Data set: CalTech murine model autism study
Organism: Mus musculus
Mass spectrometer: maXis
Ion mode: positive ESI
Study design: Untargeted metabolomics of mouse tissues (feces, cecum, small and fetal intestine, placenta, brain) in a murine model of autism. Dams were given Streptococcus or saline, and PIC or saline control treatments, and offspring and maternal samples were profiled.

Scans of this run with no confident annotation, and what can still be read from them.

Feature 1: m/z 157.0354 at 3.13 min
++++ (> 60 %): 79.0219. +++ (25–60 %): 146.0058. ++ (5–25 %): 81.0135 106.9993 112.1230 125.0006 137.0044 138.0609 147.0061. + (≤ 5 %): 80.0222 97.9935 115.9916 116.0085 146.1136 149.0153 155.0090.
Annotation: Composition C4H13O2S2+; not identified further. A better scan would help confirm this. Estimated probability 0.95.
Peak assignments: 79.0219: C2H7OS+; 106.9993: C3H7S2+

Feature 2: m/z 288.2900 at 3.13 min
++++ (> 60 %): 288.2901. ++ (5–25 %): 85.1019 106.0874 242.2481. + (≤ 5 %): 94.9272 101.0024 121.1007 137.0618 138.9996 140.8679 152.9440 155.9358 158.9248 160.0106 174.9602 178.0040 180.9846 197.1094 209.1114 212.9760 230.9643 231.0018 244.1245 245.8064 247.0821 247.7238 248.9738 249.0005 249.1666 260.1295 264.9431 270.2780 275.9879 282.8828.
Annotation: Tentative composition C17H38NO2+.

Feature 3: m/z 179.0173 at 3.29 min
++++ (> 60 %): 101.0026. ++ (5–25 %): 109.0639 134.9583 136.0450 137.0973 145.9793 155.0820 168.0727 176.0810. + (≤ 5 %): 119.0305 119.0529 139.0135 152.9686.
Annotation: Tentative composition C4H12NaO2S2+. A better scan would help confirm this. Estimated probability 0.72.
Peak assignments: 101.0026: C2H6NaOS+

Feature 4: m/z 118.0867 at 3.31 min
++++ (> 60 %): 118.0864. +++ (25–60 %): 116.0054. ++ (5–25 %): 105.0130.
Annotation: Tentative composition C5H12NO2+. A better scan would help confirm this.

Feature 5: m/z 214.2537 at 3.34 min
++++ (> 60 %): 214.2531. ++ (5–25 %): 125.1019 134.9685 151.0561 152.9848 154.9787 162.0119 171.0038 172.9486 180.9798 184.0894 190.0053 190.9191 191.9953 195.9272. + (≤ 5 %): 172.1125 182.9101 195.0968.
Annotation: Tentative composition C14H32N+. A better scan would help confirm this.

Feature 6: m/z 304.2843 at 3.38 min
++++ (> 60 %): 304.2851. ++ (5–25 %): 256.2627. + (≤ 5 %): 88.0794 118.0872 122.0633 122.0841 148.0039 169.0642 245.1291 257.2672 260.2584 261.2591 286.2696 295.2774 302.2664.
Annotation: Tentative composition C17H38NO3+. A better scan would help confirm this. Estimated probability 0.80.
Peak assignments: 118.0872: C5H12NO2+; 256.2627: C16H34NO+; 304.2851: C17H38NO3+ precursor

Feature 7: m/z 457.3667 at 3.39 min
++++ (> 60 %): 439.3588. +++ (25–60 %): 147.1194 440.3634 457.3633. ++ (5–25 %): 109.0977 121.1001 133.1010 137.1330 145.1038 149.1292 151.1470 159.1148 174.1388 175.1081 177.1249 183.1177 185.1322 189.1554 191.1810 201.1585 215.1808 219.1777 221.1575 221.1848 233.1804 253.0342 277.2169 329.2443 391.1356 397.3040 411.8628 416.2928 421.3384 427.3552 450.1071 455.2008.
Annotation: Composition C30H49O3+; not identified further.

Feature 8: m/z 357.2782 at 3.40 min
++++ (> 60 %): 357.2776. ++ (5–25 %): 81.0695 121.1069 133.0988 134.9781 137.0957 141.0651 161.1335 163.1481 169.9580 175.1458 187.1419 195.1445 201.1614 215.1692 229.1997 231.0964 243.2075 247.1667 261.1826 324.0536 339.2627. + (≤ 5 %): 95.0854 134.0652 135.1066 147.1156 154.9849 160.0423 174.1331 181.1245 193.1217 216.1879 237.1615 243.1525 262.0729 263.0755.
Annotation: Tentative composition C24H37O2+.

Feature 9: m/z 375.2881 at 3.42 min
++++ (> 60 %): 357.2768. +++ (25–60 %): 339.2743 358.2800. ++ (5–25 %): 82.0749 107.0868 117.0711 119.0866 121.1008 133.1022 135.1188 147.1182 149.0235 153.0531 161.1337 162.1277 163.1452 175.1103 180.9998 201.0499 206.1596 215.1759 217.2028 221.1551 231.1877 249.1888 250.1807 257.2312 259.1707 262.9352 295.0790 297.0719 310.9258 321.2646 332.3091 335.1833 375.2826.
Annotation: Tentative composition C24H39O3+.

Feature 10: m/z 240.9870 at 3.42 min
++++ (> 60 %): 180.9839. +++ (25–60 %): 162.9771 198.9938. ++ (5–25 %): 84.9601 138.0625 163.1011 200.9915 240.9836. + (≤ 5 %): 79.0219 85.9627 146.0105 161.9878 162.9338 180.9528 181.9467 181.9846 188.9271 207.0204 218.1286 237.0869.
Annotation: Reads as inorganic or metal-containing ion. Estimated probability 0.80.

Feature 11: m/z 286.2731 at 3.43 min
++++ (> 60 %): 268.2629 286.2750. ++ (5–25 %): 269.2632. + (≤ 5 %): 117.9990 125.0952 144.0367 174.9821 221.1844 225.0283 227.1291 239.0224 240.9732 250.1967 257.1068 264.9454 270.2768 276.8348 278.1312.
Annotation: Likely formula C17H35NO2 ([M+H]+, ion C17H36NO2+). A better scan would help confirm this. Estimated probability 0.76.
Peak assignments: 268.2629: C17H34NO+; 286.2750: C17H36NO2+ precursor

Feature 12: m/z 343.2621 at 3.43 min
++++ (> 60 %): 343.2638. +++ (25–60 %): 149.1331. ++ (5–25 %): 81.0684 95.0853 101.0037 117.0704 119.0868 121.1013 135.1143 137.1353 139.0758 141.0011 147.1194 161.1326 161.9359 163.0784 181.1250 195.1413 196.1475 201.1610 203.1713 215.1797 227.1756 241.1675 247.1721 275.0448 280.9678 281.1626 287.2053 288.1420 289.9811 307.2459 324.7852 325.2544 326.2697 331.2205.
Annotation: Composition C23H35O2+; not identified further. A better scan would help confirm this.

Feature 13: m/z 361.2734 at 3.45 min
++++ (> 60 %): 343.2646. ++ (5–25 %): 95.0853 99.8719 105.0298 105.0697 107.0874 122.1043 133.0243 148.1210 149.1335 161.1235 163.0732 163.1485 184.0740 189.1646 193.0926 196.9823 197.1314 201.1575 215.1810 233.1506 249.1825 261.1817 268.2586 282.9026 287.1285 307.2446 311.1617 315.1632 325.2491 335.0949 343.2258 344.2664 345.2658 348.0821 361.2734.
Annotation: Composition C23H37O3+; not identified further.

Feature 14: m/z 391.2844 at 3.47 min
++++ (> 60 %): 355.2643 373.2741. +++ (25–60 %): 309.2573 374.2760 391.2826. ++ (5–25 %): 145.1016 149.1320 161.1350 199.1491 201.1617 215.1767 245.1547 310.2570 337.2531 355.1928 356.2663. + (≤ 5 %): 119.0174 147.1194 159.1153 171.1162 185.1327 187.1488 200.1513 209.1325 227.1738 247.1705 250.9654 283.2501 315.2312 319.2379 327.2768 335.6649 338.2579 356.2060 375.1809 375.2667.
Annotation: Likely 12-Ketolithocholic acid, CC(CCC(=O)O)C1CCC2C3CCC4CC(O)CCC4(C)C3CC(=O)C12C or a close isomer (C24H38O4, [M+H]+). Estimated probability 0.83.
Peak assignments: 145.1016: C11H13+; 149.1320: C11H17+; 309.2573: C23H33+; 337.2531: C24H33O+; 355.2643: C24H35O2+; 373.2741: C24H37O3+; 391.2826: C24H39O4+ precursor
Ranked candidates for C24H38O4 [M+H]+: 12-Ketolithocholic acid, CC(CCC(=O)O)C1CCC2C3CCC4CC(O)CCC4(C)C3CC(=O)C12C, p=29%; CC(CCC(=O)O)C1CCC2C3CCC4CCCCC4(C)C3C(=O)C(O)C12C, p=7%; 3beta-Hydroxy-11-oxo-5beta-cholan-24-oic Acid, CC(CCC(=O)O)C1CCC2C3CCC4CC(O)CCC4(C)C3C(=O)CC12C, p=4%; 3a,7k-chenodeoxy-cholic-acid, CC(CCC(=O)O)C1CCC2C3C(=O)CC4CC(O)CCC4(C)C3CCC12C, p=4%; 7beta-Hydroxy-12-oxo-5beta-cholan-24-oic Acid, CC(CCC(=O)O)C1CCC2C3C(O)CC4CCCCC4(C)C3CC(=O)C12C, p=4%; other, p=52%

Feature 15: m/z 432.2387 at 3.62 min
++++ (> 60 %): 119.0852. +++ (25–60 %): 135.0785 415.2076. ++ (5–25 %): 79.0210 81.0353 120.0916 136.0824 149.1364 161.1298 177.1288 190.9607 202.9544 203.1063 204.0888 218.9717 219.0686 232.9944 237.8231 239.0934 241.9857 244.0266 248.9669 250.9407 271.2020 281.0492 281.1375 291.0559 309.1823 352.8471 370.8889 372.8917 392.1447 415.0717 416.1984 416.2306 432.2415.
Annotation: Tentative composition C25H30N5O2+. Estimated probability 0.53.
Peak assignments: 119.0852: C9H11+; 135.0785: C7H9N3+•; 203.1063: C13H15O2+; 204.0888: C9H10N5O+; 239.0934: C13H11N4O+; 309.1823: C19H23N3O+•; 432.2415: C25H30N5O2+ precursor

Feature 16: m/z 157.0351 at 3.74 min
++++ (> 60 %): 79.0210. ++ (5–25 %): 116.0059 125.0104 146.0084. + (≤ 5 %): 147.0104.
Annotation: Tentative composition C4H13O2S2+. Estimated probability 0.89.
Peak assignments: 79.0210: C2H7OS+
